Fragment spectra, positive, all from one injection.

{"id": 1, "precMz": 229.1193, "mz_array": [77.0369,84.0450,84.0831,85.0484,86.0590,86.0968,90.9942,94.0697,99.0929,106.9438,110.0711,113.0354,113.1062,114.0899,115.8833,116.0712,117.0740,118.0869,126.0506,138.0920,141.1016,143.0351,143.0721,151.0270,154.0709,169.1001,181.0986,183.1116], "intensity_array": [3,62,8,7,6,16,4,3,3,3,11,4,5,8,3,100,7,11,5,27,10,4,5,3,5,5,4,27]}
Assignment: Likely formula C10H16N2O4 ([M+H]+, ion C10H17N2O4+). Class: Carboxylic acids and derivatives. Retention time: 113 s.
Fragment ions: 84.0450: C4H6NO+ | 86.0590: C4H8NO+ | 86.0968: C5H12N+ | 113.0354: C4H5N2O2+ | 113.1062: C6H13N2+ | 114.0899: C6H12NO+ | 116.0712: C5H10NO2+ | 118.0869: C5H12NO2+ | 138.0920: C8H12NO+ (C2H5NO3 lost) | 141.1016: C7H13N2O+ (C3H4O3 lost) | 143.0721: C7H11O3+ (C3H6N2O lost) | 183.1116: C9H15N2O2+ (CH2O2 lost)

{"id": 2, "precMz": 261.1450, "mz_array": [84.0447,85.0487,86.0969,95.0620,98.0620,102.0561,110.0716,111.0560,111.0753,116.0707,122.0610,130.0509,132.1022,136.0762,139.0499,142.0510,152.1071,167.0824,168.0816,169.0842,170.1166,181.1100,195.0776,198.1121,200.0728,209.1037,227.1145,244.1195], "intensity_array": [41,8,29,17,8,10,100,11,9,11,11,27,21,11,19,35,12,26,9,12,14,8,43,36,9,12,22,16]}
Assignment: Ion formula probably C11H21N2O5+. Retention time: 114 s.
Fragment ions: 84.0447: C4H6NO+ | 86.0969: C5H12N+ | 95.0620: C5H7N2+ | 98.0620: C5H8NO+ | 102.0561: C4H8NO2+ | 111.0560: C5H7N2O+ | 116.0707: C5H10NO2+ | 122.0610: C7H8NO+ | 130.0509: C5H8NO3+ | 132.1022: C6H14NO2+ | 136.0762: C8H10NO+ | 139.0499: C6H7N2O2+ | 142.0510: C6H8NO3+ | 152.1071: C9H14NO+ | 167.0824: C8H11N2O2+ (C3H10O3 lost) | 169.0842: C9H13O3+ (C2H8N2O2 lost) | 170.1166: C9H16NO2+ (C2H5NO3 lost) | 195.0776: C9H11N2O3+ (C2H10O2 lost) | 198.1121: C10H16NO3+ (CH5NO2 lost) | 244.1195: C11H18NO5+ (NH3 lost)
Ranked candidates for C11H20N2O5 [M+H]+: gamma-Glu-Ile, CCC(C)C(NC(=O)CCC(N)C(=O)O)C(=O)O: 0.29 | gamma-Glutamylleucine, CC(C)CC(NC(=O)CCC(N)C(=O)O)C(=O)O: 0.06 | 2-[[(4S)-4-amino-4-carboxybutanoyl]amino]hexanoic acid, CCCCC(NC(=O)CCC(N)C(=O)O)C(=O)O: 0.05 | Glu-Leu, CC(C)CC(NC(=O)C(N)CCC(=O)O)C(=O)O: 0.04 | not listed: 0.56

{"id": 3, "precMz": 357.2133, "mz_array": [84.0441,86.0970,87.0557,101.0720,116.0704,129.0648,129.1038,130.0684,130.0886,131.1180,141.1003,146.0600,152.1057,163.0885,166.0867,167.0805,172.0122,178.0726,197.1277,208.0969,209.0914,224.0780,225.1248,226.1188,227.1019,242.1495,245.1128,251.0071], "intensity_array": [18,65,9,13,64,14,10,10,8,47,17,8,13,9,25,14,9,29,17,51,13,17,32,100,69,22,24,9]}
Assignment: [M+H]+ of C16H28N4O5; a weak lead is Ile-Gln-Pro, CCC(C)C(N)C(=O)NC(CCC(N)=O)C(=O)N1CCCC1C(=O)O or something close to it. Class: Carboxylic acids and derivatives. Retention time: 117 s.
Fragment ions: 84.0441: C4H6NO+ | 86.0970: C5H12N+ | 87.0557: C3H7N2O+ | 101.0720: C4H9N2O+ | 116.0704: C5H10NO2+ | 129.0648: C5H9N2O2+ | 129.1038: C6H13N2O+ | 131.1180: C6H15N2O+ | 146.0600: C9H8NO+ | 163.0885: C9H11N2O+ | 166.0867: C9H12NO2+ | 167.0805: C8H11N2O2+ | 178.0726: C6H12NO5+ | 197.1277: C10H17N2O2+ | 208.0969: C11H14NO3+ | 209.0914: C10H13N2O3+ | 225.1248: C11H17N2O3+ | 226.1188: C10H16N3O3+ | 227.1019: C10H15N2O4+ | 242.1495: C11H20N3O3+ | 245.1128: C10H17N2O5+

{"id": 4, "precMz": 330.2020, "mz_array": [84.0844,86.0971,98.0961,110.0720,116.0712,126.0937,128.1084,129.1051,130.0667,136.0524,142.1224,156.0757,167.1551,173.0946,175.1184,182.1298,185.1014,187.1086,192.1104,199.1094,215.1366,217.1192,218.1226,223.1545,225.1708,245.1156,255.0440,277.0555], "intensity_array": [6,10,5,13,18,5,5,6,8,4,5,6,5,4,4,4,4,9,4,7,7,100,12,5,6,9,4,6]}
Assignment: Likely formula C15H27N3O5 ([M+H]+, ion C15H28N3O5+). This scan alone may not settle the call. Retention time: 118 s.
Fragment ions: 86.0971: C5H12N+ | 98.0961: C6H12N+ | 110.0720: C5H8N3+ | 116.0712: C5H10NO2+ | 128.1084: C7H14NO+ | 130.0667: C9H8N+ | 142.1224: C8H16NO+ | 156.0757: C6H10N3O2+ | 167.1551: C10H19N2+ | 182.1298: C9H16N3O+ | 187.1086: C8H15N2O3+ | 199.1094: C9H15N2O3+ | 215.1366: C10H19N2O3+ | 217.1192: C9H17N2O4+ | 223.1545: C10H23O5+
Ranked candidates for C15H27N3O5 [M+H]+: Ile-Pro-Thr, CCC(C)C(N)C(=O)N1CCCC1C(=O)NC(C(=O)O)C(C)O: 0.29 | Leu-Pro-Thr, CC(C)CC(N)C(=O)N1CCCC1C(=O)NC(C(=O)O)C(C)O: 0.12 | not listed: 0.59

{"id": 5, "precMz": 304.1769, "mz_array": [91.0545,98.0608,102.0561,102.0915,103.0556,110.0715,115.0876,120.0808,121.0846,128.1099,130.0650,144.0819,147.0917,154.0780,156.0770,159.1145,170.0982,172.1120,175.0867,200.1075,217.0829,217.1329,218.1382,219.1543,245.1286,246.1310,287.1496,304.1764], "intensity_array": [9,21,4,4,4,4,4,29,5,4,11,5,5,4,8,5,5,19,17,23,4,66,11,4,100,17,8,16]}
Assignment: [M+H]+ of C15H21N5O2; probably N=C(N)NCCCC1NC(=O)C(Cc2ccccc2)NC1=O or a near isomer. Class: Carboxylic acids and derivatives. Retention time: 119 s.
Fragment ions: 91.0545: C7H7+ | 98.0608: C5H8NO+ | 103.0556: C8H7+ | 120.0808: C8H10N+ | 130.0650: C9H8N+ | 144.0819: C10H10N+ | 147.0917: C9H11N2+ | 156.0770: C6H10N3O2+ | 159.1145: C7H15N2O2+ | 170.0982: C12H12N+ | 172.1120: C12H14N+ | 175.0867: C10H11N2O+ | 200.1075: C13H14NO+ | 217.1329: C13H17N2O+ (C2H5N3O lost) | 245.1286: C14H17N2O2+ (CH5N3 lost) | 287.1496: C15H19N4O2+ (NH3 lost) | 304.1764: C15H22N5O2+ precursor
Ranked candidates for C15H21N5O2 [M+H]+: N=C(N)NCCCC1NC(=O)C(Cc2ccccc2)NC1=O: 0.77 | not listed: 0.23

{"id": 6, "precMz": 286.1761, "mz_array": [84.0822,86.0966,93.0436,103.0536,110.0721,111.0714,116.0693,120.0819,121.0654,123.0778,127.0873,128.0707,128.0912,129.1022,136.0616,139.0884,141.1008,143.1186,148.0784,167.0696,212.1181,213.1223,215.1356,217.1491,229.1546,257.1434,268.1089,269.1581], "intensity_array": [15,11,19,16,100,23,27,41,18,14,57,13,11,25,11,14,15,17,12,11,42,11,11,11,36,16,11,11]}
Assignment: Likely formula C13H23N3O4 ([M+H]+, ion C13H24N3O4+). This scan alone may not settle the call. Retention time: 121 s.
Fragment ions: 84.0822: C5H10N+ | 86.0966: C5H12N+ | 93.0436: C5H5N2+ | 103.0536: C8H7+ | 110.0721: C5H8N3+ | 116.0693: C5H10NO2+ | 120.0819: C8H10N+ | 121.0654: C8H9O+ | 123.0778: C3H11N2O3+ | 127.0873: C6H11N2O+ | 128.0707: C6H10NO2+ | 129.1022: C6H13N2O+ | 136.0616: C4H10NO4+ | 139.0884: C7H11N2O+ | 141.1008: C7H13N2O+ | 143.1186: C7H15N2O+ | 167.0696: C9H11O3+ | 229.1546: C11H21N2O3+ (C2H3NO lost)
Ranked candidates for C13H23N3O4 [M+H]+: CC(C)CC(N)C(=O)NCC(=O)N1CCCC1C(=O)O: 0.21 | Ile-Gly-Pro, CCC(C)C(N)C(=O)NCC(=O)N1CCCC1C(=O)O: 0.16 | not listed: 0.63

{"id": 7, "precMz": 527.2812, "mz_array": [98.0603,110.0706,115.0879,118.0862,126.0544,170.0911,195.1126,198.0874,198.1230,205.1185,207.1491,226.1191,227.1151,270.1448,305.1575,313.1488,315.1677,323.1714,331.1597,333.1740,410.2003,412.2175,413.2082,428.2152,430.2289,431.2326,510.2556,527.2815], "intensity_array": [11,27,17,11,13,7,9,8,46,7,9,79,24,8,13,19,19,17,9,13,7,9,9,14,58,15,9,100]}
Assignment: Mass differences fit NH3 to 510.2556. By mass alone: 118.0862 C5H12NO2+, 115.0879 C5H11N2O+. Formula candidates: C23H39N6O8+ (score 0.32, explains 100%). Retention time: 122 s.

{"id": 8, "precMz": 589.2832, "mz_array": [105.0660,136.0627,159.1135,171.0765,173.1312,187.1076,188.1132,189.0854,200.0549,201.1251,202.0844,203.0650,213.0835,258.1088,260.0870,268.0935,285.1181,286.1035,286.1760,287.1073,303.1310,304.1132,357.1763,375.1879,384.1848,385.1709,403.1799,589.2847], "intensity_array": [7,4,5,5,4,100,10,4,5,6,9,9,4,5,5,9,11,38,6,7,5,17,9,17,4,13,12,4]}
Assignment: Likely formula C24H40N6O11 ([M+H]+, ion C24H41N6O11+). Class: Carboxylic acids and derivatives. Retention time: 124 s.
Fragment ions: 105.0660: C3H9N2O2+ | 159.1135: C7H15N2O2+ | 171.0765: C7H11N2O3+ | 187.1076: C8H15N2O3+ | 201.1251: C9H17N2O3+ | 213.0835: C4H13N4O6+ | 258.1088: C10H16N3O5+ | 268.0935: C11H14N3O5+ | 286.1035: C11H16N3O6+ | 286.1760: C13H24N3O4+ | 589.2847: C24H41N6O11+ precursor
Ranked candidates for C24H40N6O11 [M+H]+: CC(NC(=O)C1CCCN1C(=O)C(NC(=O)C(NC(=O)C(CC(=O)O)NC(=O)C(N)CO)C(C)O)C(C)C)C(=O)O (in silico): 0.11 | not listed: 0.89

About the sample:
Source given for the study: environmental samples
Acquired on: maXis
Preparation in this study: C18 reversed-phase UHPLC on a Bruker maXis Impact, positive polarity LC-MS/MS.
Material: bacterial isolate
Setting: cave
Title: Cave Bacteria Metabolic Profiling
